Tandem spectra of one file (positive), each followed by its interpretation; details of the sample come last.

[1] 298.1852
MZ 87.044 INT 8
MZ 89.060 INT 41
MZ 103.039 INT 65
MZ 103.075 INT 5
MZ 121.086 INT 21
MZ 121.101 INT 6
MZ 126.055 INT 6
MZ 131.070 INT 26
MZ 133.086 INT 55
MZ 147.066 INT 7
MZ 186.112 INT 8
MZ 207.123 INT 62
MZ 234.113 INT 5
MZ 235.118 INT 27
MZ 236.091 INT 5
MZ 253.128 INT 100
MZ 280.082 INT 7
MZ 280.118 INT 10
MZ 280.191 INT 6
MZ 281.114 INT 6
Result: By mass alone: 133.086 C6H13O3+, 121.101 C9H13+, 121.086 C5H13O3+, 89.060 C4H9O2+, 87.044 C4H7O2+. Formula: undetermined. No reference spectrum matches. RT = 2.5 min

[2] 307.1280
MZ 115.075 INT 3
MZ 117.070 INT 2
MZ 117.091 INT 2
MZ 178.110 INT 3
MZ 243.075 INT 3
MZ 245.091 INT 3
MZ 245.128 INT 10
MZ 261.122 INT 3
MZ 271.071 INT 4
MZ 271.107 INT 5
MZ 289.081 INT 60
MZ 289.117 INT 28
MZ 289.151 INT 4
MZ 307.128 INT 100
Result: By mass alone: 115.075 C6H11O2+. Formula: undetermined. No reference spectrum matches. RT = 2.5 min

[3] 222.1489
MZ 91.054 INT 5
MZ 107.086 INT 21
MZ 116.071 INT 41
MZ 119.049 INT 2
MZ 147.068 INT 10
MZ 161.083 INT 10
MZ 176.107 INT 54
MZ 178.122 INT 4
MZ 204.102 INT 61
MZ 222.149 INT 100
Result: By mass alone: 116.071 C5H10NO2+, 107.086 C8H11+, 91.054 C7H7+. Formula: undetermined. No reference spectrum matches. RT = 2.5 min

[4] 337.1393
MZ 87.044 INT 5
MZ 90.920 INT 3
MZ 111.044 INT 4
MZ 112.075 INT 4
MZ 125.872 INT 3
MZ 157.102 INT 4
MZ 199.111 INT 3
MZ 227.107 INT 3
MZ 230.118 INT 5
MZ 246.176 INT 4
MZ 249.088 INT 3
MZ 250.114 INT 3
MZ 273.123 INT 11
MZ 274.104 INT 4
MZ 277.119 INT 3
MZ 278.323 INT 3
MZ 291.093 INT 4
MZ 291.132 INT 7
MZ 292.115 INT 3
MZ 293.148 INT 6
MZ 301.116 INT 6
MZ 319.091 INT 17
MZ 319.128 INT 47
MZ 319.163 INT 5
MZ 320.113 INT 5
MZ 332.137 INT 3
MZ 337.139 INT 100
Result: By mass alone: 111.044 C6H7O2+, 87.044 C4H7O2+. Formula: undetermined. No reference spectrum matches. RT = 2.5 min

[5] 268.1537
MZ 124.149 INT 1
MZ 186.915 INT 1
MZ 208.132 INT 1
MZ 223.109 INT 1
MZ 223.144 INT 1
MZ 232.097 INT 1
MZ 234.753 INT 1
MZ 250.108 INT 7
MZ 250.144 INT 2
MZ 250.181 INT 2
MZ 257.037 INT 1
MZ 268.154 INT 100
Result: Formula: undetermined. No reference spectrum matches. RT = 2.5 min

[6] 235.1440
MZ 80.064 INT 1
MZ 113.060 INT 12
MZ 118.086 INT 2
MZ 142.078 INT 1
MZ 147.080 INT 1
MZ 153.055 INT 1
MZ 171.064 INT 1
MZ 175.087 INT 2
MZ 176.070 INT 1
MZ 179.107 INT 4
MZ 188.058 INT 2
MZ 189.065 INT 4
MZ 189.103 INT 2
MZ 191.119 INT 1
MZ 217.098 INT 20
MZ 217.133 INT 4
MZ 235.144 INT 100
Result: By mass alone: 113.060 C6H9O2+. Formula: undetermined. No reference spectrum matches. RT = 2.6 min

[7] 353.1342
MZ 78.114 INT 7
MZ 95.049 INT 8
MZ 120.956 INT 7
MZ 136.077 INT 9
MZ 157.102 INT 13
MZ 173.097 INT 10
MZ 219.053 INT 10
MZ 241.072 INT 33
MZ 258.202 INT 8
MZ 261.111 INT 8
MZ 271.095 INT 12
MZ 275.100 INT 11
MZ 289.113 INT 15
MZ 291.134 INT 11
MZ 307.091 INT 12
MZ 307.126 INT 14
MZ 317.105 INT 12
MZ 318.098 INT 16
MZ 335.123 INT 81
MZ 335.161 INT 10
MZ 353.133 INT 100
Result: Formula: undetermined. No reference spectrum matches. RT = 2.6 min

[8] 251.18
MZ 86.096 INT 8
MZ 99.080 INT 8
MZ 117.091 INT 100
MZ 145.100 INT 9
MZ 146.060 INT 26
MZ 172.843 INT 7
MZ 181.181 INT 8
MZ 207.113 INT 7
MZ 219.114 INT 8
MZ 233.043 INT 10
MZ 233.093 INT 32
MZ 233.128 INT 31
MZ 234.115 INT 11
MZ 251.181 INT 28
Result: By mass alone: 117.091 C6H13O2+, 86.096 C5H12N+. Formula: undetermined. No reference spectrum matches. RT = 2.6 min

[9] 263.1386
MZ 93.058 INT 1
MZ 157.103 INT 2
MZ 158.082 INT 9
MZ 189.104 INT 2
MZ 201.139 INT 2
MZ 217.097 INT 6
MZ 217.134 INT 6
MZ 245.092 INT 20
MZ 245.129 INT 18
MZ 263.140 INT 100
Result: By mass alone: 158.082 C7H12NO3+. Formula: undetermined. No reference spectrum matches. RT = 2.6 min

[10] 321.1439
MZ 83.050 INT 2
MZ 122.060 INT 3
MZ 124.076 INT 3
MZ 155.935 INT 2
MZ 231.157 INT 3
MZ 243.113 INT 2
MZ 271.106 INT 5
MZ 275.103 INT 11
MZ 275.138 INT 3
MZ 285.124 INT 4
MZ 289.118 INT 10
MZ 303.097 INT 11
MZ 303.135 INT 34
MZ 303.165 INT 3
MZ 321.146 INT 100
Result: By mass alone: 124.076 C7H10NO+, 122.060 C7H8NO+, 83.050 C5H7O+. Formula: undetermined. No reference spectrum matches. RT = 2.6 min

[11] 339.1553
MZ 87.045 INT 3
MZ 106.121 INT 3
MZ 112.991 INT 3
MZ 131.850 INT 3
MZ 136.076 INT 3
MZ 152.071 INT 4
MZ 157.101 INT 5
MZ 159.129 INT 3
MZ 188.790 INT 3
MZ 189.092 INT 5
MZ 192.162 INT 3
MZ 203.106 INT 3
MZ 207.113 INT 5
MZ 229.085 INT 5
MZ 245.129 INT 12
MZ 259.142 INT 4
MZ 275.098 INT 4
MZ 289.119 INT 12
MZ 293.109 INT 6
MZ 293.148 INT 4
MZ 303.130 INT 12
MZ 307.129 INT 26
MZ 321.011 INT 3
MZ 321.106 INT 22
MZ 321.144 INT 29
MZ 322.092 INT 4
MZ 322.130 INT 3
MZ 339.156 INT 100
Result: By mass alone: 157.101 C12H13+, 152.071 C8H10NO2+, 136.076 C8H10NO+, 87.045 C4H7O2+. Formula: undetermined. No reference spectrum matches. RT = 2.7 min

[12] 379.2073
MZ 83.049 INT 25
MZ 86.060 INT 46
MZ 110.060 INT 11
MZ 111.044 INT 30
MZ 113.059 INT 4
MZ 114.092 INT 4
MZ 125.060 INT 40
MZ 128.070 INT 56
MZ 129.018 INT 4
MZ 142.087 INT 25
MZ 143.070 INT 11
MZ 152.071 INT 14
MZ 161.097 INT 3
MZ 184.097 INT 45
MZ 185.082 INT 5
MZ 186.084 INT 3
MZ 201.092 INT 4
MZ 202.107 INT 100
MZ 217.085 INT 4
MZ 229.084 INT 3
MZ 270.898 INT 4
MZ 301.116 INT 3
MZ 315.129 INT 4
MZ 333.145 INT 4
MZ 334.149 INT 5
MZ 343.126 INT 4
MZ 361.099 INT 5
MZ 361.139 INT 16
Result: By mass alone: 152.071 C8H10NO2+, 143.070 C7H11O3+, 142.087 C7H12NO2+, 128.070 C6H10NO2+, 125.060 C7H9O2+, 111.044 C6H7O2+, 110.060 C6H8NO+, 86.060 C4H8NO+, 83.049 C5H7O+. Formula: undetermined. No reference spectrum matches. RT = 2.7 min

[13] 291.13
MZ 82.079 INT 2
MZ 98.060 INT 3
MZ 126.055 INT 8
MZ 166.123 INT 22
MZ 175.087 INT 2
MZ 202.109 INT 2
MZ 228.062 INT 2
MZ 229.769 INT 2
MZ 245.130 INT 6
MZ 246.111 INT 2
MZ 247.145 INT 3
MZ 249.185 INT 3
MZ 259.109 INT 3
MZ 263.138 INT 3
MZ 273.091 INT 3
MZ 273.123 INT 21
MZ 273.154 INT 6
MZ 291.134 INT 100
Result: By mass alone: 166.123 C10H16NO+, 126.055 C6H8NO2+, 98.060 C5H8NO+. Formula: undetermined. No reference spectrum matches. RT = 2.7 min

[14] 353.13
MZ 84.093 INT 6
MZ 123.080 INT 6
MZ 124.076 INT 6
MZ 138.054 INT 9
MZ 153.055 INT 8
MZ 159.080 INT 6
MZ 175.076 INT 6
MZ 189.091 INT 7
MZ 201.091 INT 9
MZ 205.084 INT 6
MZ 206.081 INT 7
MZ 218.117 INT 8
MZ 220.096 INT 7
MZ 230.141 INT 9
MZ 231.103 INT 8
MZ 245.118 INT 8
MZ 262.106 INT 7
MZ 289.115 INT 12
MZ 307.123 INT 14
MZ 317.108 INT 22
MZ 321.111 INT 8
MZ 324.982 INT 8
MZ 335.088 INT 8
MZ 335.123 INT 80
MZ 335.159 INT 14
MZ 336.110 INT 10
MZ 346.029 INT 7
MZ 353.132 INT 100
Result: Likely calcium adduct ion: CaC16H26N2O2Cl+. This scan alone may not settle the call. RT = 2.7 min

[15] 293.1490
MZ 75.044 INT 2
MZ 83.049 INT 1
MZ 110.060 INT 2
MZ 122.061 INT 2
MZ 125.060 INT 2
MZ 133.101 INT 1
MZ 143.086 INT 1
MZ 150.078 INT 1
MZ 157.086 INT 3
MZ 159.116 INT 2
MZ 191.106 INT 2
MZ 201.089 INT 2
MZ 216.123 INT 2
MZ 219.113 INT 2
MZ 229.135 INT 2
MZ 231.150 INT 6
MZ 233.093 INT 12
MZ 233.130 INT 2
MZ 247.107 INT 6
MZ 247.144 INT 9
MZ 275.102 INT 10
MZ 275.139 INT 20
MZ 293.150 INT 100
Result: By mass alone: 159.116 C12H15+, 157.086 C8H13O3+, 143.086 C11H11+, 133.101 C10H13+, 125.060 C7H9O2+, 122.061 C7H8NO+, 110.060 C6H8NO+, 83.049 C5H7O+, 75.044 C3H7O2+. Formula: undetermined. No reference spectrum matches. RT = 2.7 min

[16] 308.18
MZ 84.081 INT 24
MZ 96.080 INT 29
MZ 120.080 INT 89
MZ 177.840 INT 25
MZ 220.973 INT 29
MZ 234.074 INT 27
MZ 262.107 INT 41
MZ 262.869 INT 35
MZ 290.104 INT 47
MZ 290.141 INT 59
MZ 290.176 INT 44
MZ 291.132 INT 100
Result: By mass alone: 120.080 C8H10N+, 96.080 C6H10N+, 84.081 C5H10N+. Formula: undetermined. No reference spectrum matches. RT = 2.7 min

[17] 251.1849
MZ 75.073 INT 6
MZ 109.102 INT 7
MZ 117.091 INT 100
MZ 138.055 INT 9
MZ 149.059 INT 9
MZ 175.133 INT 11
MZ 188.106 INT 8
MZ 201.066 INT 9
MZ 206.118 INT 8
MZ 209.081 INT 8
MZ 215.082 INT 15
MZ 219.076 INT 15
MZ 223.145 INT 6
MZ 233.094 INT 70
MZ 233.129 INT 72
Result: By mass alone: 117.091 C6H13O2+, 109.102 C8H13+. Formula: undetermined. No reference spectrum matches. RT = 2.7 min

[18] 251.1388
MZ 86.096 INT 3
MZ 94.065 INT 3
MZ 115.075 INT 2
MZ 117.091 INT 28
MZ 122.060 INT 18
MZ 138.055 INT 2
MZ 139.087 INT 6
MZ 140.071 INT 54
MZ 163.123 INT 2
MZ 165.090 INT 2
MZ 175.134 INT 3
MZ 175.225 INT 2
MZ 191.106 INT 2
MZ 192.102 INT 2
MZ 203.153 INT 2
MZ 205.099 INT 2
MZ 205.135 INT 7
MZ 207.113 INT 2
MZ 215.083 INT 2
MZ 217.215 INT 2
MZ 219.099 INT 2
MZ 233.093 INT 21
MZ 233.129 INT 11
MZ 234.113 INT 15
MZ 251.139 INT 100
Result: By mass alone: 140.071 C7H10NO2+, 139.087 C7H11N2O+, 122.060 C7H8NO+, 117.091 C6H13O2+, 94.065 C6H8N+, 86.096 C5H12N+. Formula: undetermined. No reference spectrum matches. RT = 2.8 min

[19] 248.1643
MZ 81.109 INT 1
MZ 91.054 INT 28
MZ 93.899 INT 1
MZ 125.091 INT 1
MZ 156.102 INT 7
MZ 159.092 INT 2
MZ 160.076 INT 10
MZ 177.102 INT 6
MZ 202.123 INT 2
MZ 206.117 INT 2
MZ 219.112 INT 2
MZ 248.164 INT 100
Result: By mass alone: 156.102 C8H14NO2+, 91.054 C7H7+. Formula: undetermined. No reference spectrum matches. RT = 2.8 min

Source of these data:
Source given for the study: environmental samples
Instrument: Q Exactive
Preparation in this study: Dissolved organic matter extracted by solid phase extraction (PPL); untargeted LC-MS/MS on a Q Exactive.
Extract: solid phase extraction PPL
Material: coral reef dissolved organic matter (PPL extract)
Setting: coral reef incubation experiment
Project: Coral reef DOM - REACTOME Hawaii 2017
Tags: Coral, Incubation, Marine DOM
